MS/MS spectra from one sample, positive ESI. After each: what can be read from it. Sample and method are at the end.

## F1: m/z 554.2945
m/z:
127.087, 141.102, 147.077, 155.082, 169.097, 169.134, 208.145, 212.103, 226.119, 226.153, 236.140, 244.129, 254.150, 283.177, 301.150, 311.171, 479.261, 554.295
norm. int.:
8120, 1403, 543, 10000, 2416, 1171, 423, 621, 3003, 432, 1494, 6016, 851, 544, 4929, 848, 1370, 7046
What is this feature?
Likely formula C24H39N7O8 ([M+H]+, ion C24H40N7O8+). Class: Polypeptides. (p = 0.84). RT = 1.3 min.
Possible structures for C24H39N7O8 [M+H]+ (probability): 0.13 CC(NC(=O)C1CCCN1C(=O)CNC(=O)C(NC(=O)C1CCCN1C(=O)CN)C(C)C)C(=O)NCC(=O)O (in silico); 0.87 something else
Fragment ions: m/z 127.087 C6H11N2O+; m/z 141.102 C7H13N2O+; m/z 147.077 C5H11N2O3+; m/z 155.082 C7H11N2O2+; m/z 169.097 C8H13N2O2+; m/z 169.134 C9H17N2O+; m/z 208.145 C11H18N3O+; m/z 212.103 C9H14N3O3+; m/z 226.119 C10H16N3O3+; m/z 236.140 C12H18N3O2+; m/z 244.129 C10H18N3O4+; m/z 254.150 C12H20N3O3+; m/z 283.177 C13H23N4O3+; m/z 301.150 C12H21N4O5+; m/z 479.261 C22H35N6O6+; m/z 554.295 precursor

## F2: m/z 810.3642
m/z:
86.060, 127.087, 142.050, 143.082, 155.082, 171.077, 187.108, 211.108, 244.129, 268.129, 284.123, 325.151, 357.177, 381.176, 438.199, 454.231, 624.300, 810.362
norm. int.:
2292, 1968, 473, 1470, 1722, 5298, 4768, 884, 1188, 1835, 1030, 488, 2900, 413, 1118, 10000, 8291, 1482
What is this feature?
Likely formula C34H51N9O14 ([M+H]+, ion C34H52N9O14+). (p = 0.76). RT = 1.3 min.
Possible structures for C34H51N9O14 [M+H]+ (probability): 0.14 CC(NC(=O)C1CCCN1C(=O)CNC(=O)C1CC(O)CN1C(=O)C1CCCN1C(=O)CNC(=O)C1CC(O)CN1C(=O)C(CCC(=O)O)NC(=O)CN)C(=O)O (in silico); 0.86 something else
Fragment ions: m/z 86.060 C4H8NO+; m/z 127.087 C6H11N2O+; m/z 142.050 C6H8NO3+; m/z 143.082 C6H11N2O2+; m/z 155.082 C7H11N2O2+; m/z 171.077 C7H11N2O3+; m/z 187.108 C8H15N2O3+; m/z 211.108 C10H15N2O3+; m/z 244.129 C10H18N3O4+; m/z 268.129 C12H18N3O4+; m/z 284.123 C12H18N3O5+; m/z 810.362 precursor

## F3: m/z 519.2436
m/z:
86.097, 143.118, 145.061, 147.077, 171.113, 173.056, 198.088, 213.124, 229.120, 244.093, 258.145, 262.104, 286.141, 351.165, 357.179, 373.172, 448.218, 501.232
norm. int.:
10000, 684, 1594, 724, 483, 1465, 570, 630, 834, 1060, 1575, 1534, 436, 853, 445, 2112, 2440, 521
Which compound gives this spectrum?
Best ion formula, uncertain: C20H35N6O10+. This scan alone may not settle the call. (p = 0.68). RT = 1.3 min.
Fragment ions: m/z 86.097 C5H12N+; m/z 143.118 C7H15N2O+; m/z 145.061 C5H9N2O3+; m/z 147.077 C5H11N2O3+; m/z 171.113 C8H15N2O2+; m/z 173.056 C6H9N2O4+; m/z 213.124 C10H17N2O3+; m/z 229.120 C11H13N6+; m/z 244.093 C9H14N3O5+; m/z 258.145 C11H20N3O4+; m/z 262.104 C9H16N3O6+; m/z 351.165 C15H27O9+; m/z 373.172 C15H25N4O7+; m/z 501.232 C20H33N6O9+

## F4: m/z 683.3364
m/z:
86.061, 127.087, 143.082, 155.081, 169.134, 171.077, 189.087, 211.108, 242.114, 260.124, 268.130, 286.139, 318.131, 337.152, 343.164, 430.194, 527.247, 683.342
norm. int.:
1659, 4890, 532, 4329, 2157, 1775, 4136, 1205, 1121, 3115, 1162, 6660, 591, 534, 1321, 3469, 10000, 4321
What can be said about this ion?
Likely formula C29H46N8O11 ([M+H]+, ion C29H47N8O11+). (p = 0.85). RT = 1.3 min.
Fragment ions: m/z 86.061 C4H8NO+; m/z 127.087 C6H11N2O+; m/z 143.082 C6H11N2O2+; m/z 155.081 C7H11N2O2+; m/z 169.134 C9H17N2O+; m/z 171.077 C7H11N2O3+; m/z 189.087 C7H13N2O4+; m/z 211.108 C10H15N2O3+; m/z 260.124 C10H18N3O5+; m/z 286.139 C12H20N3O5+; m/z 337.152 C16H17N8O+; m/z 343.164 C15H19N8O2+; m/z 430.194 C17H28N5O8+; m/z 527.247 C22H35N6O9+; m/z 683.342 precursor

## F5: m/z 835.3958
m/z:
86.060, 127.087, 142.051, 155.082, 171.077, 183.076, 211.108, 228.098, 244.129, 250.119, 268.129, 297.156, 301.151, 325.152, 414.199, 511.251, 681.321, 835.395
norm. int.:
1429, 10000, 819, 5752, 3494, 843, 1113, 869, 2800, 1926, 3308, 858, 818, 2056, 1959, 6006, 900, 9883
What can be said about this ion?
Likely formula C36H54N10O13 ([M+H]+, ion C36H55N10O13+). (p = 0.85). RT = 1.3 min.
Possible structures for C36H54N10O13 [M+H]+ (probability): 0.18 CC(NC(=O)C1CCCN1C(=O)CNC(=O)C1CC(O)CN1C(=O)C1CCCN1C(=O)CNC(=O)C1CC(O)CN1C(=O)C1CCCN1C(=O)CN)C(=O)NCC(=O)O (in silico); 0.82 something else
Fragment ions: m/z 86.060 C4H8NO+; m/z 127.087 C6H11N2O+; m/z 142.051 C6H8NO3+; m/z 155.082 C7H11N2O2+; m/z 171.077 C7H11N2O3+; m/z 183.076 C8H11N2O3+; m/z 211.108 C10H15N2O3+; m/z 228.098 C9H14N3O4+; m/z 244.129 C10H18N3O4+; m/z 250.119 C12H16N3O3+; m/z 268.129 C12H18N3O4+; m/z 297.156 C13H21N4O4+; m/z 835.395 precursor

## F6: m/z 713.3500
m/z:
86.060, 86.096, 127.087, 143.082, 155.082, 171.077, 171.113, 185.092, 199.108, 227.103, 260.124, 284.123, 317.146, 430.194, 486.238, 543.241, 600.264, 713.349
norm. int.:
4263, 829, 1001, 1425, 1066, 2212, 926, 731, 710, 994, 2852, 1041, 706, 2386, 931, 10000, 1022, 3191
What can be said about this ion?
Fragments with one fitting formula: 171.113 C8H15N2O2+, 171.077 C7H11N2O3+, 155.082 C7H11N2O2+, 143.082 C6H11N2O2+, 127.087 C6H11N2O+, 86.096 C5H12N+, 86.060 C4H8NO+. RT = 1.3 min

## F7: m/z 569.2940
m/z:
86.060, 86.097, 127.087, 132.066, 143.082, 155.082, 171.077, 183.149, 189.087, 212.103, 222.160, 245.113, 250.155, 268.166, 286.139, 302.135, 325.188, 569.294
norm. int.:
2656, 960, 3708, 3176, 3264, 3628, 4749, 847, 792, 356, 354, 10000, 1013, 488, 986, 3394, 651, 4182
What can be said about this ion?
Best ion formula, uncertain: C25H41N6O9+. (p = 0.65). RT = 1.3 min.
Possible structures for C25H40N6O9 [M+H]+ (probability): 0.14 CC(C)CC(NC(=O)C1CCCN1C(=O)CN)C(=O)NCC(=O)N1CC(O)CC1C(=O)N1CC(O)CC1C(=O)O (in silico); 0.86 something else
Fragment ions: m/z 86.060 C4H8NO+; m/z 86.097 C5H12N+; m/z 127.087 C6H11N2O+; m/z 132.066 C5H10NO3+; m/z 143.082 C6H11N2O2+; m/z 155.082 C7H11N2O2+; m/z 171.077 C7H11N2O3+; m/z 183.149 C10H19N2O+; m/z 189.087 C7H13N2O4+; m/z 245.113 C10H17N2O5+; m/z 250.155 C13H20N3O2+; m/z 268.166 C13H22N3O3+; m/z 286.139 C12H20N3O5+; m/z 302.135 C12H20N3O6+; m/z 325.188 C15H25N4O4+; m/z 569.294 precursor

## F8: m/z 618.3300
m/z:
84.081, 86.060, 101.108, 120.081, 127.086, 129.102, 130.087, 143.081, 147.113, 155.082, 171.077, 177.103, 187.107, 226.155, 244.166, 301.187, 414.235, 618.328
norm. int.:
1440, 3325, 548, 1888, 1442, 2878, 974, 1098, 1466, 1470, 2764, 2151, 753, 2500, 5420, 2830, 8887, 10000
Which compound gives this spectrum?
Fragments with one fitting formula: 171.077 C7H11N2O3+, 155.082 C7H11N2O2+, 147.113 C6H15N2O2+, 143.081 C6H11N2O2+, 130.087 C6H12NO2+, 129.102 C6H13N2O+, 127.086 C6H11N2O+, 120.081 C8H10N+, 101.108 C5H13N2+, 86.060 C4H8NO+, 84.081 C5H10N+. Possible markers: 120.081 (phenylalanine immonium), 84.081 (lysine or pipecolate immonium). RT = 1.3 min

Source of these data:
Species: Pseudomonas sp. 1606 and Bacillus
Mass spectrometer: Q Exactive
Preparation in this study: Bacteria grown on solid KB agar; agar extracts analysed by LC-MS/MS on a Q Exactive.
Time: 48 h
Data set: Pseud Bac interaction
